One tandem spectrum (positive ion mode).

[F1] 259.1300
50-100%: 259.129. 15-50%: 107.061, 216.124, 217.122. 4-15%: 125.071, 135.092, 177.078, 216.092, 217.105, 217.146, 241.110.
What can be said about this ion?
Neutral losses: HNCO to 216.124. Fragments with one fitting formula: 135.092 C8H11N2+, 125.071 C6H9N2O+, 107.061 C6H7N2+. Ranked ion formulas (unconfirmed): C12H15N6O+ 0.48. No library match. Eluted at 11.7 min.

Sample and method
Organism or sample type: Homo sapiens
MS platform: Q Exactive
Study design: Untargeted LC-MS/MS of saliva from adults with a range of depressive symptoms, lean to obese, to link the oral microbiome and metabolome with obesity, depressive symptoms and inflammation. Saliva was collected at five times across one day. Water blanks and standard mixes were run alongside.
Extract: 80% methanol
Time: 16:00 h
Material: saliva
Dataset: SEED - Saliva Dataset
Repository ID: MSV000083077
